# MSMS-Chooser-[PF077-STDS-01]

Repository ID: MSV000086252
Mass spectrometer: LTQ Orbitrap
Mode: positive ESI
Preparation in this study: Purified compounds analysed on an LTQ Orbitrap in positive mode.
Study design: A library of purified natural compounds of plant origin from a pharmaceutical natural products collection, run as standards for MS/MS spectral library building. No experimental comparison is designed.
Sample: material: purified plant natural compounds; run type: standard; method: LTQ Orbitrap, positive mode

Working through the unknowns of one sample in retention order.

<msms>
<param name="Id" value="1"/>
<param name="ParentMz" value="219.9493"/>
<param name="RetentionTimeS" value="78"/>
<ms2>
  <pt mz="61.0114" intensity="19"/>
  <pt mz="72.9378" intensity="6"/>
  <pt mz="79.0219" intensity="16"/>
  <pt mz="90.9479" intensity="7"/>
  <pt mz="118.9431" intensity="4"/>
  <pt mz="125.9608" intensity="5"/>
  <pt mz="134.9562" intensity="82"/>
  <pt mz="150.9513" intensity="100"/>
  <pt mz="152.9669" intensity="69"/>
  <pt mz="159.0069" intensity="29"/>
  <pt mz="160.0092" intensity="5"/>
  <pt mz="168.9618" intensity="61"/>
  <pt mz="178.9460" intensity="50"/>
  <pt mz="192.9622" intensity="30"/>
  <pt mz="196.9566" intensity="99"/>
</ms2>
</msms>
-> Reads as inorganic or metal-containing ion.

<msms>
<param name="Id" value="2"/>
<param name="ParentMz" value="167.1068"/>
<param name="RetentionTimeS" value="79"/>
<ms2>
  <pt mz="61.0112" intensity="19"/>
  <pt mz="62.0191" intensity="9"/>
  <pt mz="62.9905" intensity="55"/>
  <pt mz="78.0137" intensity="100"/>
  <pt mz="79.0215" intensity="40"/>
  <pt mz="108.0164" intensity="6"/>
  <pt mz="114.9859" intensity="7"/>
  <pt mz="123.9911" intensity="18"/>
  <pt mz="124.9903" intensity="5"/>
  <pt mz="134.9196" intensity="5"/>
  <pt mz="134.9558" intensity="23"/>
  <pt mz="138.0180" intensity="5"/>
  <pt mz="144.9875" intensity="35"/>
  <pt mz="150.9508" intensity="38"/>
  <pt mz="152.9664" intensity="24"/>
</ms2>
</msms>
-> C10H15O2+; most likely C10H14O2 as [M+H]+. No structure assigned. Much of the strong signal is not assigned to this ion.

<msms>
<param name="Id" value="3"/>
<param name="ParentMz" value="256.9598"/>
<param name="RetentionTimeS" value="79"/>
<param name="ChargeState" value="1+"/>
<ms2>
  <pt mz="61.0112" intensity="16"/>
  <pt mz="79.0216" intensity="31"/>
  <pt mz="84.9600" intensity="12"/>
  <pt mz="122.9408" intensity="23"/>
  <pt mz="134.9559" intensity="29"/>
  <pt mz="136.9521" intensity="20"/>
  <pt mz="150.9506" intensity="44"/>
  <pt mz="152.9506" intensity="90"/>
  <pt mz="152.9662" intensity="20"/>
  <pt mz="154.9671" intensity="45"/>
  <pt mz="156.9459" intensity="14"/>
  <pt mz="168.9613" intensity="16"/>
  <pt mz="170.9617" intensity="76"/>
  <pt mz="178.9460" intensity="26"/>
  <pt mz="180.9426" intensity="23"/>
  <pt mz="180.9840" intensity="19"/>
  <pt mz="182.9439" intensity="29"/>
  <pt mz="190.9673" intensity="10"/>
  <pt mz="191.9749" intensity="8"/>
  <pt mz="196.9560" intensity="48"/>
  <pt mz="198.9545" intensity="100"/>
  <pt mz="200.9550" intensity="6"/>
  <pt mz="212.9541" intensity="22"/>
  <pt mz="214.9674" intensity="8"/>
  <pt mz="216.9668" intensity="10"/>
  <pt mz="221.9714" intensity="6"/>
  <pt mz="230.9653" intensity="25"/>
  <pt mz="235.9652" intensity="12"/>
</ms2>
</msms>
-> Reads as inorganic or metal-containing ion.

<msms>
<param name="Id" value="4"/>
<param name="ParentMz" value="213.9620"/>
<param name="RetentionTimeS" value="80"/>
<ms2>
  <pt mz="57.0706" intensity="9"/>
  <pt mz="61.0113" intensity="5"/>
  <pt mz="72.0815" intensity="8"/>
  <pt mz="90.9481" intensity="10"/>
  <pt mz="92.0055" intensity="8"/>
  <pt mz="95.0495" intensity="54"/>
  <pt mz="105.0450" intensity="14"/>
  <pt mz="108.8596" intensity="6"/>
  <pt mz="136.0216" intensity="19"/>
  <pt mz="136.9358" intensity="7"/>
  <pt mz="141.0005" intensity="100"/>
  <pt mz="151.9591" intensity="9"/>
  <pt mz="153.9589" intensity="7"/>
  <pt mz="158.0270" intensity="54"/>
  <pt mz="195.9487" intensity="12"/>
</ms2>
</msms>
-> No formula scored well. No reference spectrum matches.

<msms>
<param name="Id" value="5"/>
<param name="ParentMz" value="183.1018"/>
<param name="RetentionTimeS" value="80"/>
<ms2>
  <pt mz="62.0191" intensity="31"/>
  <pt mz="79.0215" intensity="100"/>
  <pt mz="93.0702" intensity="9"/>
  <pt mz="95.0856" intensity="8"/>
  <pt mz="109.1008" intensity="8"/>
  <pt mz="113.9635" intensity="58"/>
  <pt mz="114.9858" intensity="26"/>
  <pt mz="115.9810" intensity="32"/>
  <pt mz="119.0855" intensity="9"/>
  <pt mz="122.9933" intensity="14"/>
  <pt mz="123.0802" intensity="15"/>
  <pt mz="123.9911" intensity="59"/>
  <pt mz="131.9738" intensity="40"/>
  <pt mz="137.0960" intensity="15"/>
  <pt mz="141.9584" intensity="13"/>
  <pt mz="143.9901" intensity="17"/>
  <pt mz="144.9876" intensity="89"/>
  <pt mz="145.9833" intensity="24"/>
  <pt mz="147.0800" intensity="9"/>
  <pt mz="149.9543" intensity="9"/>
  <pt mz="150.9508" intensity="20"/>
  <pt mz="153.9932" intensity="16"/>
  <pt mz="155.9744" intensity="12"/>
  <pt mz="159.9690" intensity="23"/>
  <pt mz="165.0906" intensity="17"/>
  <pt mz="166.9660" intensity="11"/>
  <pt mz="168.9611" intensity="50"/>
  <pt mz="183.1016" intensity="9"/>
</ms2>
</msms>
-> C10H15O3+; most likely C10H14O3 as [M+H]+. No structure assigned. Much of the strong signal is not assigned to this ion.

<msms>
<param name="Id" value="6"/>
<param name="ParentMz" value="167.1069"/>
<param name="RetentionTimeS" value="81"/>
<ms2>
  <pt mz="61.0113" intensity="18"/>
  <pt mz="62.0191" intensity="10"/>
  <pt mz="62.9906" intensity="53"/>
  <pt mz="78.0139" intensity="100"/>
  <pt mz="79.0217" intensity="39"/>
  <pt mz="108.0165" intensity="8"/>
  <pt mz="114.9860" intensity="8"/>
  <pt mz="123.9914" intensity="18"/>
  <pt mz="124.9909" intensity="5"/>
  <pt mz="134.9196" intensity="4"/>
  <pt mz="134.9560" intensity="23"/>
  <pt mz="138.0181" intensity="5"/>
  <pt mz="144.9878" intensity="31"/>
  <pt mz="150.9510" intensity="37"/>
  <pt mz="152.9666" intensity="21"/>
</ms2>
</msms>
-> C10H15O2+; most likely C10H14O2 as [M+H]+. No structure assigned. Much of the strong signal is not assigned to this ion.

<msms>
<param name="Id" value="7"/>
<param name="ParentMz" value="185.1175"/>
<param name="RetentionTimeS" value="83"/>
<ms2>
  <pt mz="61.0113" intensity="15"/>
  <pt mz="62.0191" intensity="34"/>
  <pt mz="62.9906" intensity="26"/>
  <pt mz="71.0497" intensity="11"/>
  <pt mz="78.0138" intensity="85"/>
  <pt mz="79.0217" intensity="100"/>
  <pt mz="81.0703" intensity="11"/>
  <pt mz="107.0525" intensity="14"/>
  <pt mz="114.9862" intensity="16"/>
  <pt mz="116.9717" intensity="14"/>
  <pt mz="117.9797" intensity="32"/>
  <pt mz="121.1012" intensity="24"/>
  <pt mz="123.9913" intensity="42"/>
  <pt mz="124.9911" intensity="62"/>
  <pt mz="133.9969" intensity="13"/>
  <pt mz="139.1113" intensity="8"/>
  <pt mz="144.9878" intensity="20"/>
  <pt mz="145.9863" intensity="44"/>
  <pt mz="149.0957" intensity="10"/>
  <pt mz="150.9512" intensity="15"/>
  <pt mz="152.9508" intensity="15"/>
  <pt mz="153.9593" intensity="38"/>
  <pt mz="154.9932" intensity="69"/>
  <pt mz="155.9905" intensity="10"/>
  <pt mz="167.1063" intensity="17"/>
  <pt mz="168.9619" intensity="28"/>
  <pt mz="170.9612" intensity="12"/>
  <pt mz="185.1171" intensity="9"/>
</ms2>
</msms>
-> C10H17O3+; most likely C10H16O3 as [M+H]+. No structure assigned. Much of the strong signal is not assigned to this ion.

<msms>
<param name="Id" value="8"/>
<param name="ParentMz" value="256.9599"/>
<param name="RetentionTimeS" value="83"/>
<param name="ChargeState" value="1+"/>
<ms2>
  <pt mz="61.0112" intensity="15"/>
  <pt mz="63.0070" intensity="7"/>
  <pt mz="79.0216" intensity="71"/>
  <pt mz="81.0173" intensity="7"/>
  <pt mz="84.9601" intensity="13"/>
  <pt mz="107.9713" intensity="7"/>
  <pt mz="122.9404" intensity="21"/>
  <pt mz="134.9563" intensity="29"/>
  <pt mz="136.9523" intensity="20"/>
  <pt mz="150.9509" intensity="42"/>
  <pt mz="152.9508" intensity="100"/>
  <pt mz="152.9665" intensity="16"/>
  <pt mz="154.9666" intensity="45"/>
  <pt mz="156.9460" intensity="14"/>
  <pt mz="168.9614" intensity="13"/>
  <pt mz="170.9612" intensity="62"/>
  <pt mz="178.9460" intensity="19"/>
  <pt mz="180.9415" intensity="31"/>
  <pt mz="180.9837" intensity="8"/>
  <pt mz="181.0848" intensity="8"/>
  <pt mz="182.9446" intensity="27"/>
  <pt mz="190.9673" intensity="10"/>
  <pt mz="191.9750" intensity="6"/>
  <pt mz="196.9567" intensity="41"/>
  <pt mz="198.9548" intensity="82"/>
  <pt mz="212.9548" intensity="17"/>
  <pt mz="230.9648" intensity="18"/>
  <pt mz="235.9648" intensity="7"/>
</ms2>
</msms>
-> Reads as inorganic or metal-containing ion.

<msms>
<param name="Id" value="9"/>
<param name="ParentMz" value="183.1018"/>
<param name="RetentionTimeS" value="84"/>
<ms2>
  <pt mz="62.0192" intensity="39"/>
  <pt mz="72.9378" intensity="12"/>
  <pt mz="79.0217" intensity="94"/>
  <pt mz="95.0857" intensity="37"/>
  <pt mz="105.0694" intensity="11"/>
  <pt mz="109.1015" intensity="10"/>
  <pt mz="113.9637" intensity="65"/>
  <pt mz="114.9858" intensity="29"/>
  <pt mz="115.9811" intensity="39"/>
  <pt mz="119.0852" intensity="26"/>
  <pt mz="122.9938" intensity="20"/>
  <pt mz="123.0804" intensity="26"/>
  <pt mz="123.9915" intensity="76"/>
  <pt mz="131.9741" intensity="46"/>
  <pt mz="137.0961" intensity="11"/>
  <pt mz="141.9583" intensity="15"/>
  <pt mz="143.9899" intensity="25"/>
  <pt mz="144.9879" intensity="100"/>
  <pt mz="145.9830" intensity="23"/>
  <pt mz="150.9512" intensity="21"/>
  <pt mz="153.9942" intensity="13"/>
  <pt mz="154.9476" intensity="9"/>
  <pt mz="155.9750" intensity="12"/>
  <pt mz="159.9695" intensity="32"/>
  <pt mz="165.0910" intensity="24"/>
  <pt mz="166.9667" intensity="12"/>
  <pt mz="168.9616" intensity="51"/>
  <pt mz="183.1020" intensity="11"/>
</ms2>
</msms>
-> C10H15O3+; most likely C10H14O3 as [M+H]+. No structure assigned. Much of the strong signal is not assigned to this ion.

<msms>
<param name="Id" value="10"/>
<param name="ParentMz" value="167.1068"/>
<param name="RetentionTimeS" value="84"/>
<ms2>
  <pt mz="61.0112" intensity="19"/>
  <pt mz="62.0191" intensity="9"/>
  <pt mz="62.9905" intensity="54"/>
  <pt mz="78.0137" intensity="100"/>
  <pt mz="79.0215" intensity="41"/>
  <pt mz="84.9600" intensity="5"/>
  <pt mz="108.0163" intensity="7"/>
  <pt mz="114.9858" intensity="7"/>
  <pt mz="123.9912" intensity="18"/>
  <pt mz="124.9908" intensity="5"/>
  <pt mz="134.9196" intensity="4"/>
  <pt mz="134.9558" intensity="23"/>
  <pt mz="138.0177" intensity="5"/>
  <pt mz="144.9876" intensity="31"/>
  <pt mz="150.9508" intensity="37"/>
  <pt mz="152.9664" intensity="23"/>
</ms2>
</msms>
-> C10H15O2+; most likely C10H14O2 as [M+H]+. No structure assigned. Much of the strong signal is not assigned to this ion.

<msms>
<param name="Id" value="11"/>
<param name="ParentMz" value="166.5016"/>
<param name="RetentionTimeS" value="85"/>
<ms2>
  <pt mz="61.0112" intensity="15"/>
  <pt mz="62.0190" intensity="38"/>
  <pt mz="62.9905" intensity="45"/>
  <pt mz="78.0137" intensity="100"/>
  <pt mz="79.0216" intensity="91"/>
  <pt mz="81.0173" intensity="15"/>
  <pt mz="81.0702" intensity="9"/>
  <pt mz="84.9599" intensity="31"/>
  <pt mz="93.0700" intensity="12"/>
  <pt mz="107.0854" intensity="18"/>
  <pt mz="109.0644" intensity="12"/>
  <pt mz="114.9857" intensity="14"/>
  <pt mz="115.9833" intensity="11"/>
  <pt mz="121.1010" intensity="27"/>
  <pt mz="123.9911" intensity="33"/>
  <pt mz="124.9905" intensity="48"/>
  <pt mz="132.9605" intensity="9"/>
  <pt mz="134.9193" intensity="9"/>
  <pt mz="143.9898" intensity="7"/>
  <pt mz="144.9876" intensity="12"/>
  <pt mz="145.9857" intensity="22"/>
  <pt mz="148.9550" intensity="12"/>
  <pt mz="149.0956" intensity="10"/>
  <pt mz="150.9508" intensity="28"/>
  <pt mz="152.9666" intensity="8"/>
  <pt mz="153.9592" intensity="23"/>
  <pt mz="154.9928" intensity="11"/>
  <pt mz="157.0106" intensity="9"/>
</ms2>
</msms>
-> No formula scored well. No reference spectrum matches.

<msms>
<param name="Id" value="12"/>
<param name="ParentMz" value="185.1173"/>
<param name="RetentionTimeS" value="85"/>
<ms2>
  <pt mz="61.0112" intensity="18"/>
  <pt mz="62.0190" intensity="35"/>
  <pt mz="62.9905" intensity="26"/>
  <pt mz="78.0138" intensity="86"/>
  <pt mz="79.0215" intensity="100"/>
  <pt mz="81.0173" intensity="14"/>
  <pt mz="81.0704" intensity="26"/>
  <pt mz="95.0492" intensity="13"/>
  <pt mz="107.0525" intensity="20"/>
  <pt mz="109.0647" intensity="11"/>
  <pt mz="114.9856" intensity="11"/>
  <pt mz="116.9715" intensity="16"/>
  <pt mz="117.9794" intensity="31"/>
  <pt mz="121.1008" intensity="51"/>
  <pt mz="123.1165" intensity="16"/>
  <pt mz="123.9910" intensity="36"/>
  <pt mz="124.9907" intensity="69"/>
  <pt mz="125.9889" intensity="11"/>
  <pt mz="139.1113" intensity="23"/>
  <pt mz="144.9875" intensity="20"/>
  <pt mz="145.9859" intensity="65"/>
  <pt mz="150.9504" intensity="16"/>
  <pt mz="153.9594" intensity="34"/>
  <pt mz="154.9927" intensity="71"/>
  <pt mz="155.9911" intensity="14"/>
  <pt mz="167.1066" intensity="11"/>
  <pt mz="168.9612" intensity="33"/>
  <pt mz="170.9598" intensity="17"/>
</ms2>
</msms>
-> C10H17O3+; most likely C10H16O3 as [M+H]+. No structure assigned. Much of the strong signal is not assigned to this ion.

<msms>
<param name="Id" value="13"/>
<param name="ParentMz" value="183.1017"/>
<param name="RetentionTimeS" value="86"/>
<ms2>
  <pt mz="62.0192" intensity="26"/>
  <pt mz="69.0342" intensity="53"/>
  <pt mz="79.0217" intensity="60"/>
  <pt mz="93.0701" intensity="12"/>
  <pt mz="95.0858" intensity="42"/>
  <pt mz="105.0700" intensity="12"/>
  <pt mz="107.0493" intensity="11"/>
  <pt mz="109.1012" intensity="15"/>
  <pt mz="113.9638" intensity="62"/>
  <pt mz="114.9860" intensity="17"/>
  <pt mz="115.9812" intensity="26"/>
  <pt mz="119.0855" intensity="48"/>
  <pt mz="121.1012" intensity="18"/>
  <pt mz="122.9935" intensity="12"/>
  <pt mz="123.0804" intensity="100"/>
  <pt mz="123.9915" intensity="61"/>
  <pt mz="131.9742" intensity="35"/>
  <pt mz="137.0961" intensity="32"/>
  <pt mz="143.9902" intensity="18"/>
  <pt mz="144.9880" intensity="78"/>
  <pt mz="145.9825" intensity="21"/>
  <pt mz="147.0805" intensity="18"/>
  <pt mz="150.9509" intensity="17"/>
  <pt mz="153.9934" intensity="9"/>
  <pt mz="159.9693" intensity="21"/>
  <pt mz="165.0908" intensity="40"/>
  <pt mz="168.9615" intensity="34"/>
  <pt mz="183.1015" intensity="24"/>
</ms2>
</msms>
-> Ion formula C10H15O3+; adduct and structure open. Much of the strong signal is not assigned to this ion.

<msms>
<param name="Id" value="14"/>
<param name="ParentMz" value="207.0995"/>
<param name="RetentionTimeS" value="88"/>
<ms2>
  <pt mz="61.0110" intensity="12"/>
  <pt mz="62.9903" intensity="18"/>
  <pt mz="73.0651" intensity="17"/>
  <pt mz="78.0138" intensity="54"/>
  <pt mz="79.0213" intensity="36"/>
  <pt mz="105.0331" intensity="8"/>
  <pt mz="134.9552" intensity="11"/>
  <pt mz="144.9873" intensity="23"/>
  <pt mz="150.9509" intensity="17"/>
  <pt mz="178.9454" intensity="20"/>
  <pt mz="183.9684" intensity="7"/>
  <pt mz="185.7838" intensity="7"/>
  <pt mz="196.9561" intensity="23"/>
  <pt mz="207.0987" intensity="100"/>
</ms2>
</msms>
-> Ion formula C10H16NaO3+; adduct and structure open. Another ion of the same compound would help confirm this. Much of the strong signal is not assigned to this ion.

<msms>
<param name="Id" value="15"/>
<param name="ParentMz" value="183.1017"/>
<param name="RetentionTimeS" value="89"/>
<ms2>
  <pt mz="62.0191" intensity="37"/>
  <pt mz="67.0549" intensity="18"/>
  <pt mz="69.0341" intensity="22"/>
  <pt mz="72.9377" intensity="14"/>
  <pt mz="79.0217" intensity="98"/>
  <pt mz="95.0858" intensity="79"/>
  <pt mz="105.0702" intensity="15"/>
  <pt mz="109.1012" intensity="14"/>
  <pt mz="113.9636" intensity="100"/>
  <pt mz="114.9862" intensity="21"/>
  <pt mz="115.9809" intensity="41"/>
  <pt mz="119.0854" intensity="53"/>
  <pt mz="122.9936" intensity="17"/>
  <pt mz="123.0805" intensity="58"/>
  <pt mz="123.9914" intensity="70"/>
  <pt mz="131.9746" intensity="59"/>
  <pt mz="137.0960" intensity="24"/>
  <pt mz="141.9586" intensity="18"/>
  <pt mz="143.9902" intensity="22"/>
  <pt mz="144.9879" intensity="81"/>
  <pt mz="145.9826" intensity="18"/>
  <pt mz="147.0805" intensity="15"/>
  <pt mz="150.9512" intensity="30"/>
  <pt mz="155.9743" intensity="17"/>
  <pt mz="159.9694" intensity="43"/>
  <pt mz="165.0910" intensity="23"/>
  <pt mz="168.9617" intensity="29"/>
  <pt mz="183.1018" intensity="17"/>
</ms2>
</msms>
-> C10H15O3+; most likely C10H14O3 as [M+H]+. No structure assigned. Much of the strong signal is not assigned to this ion.
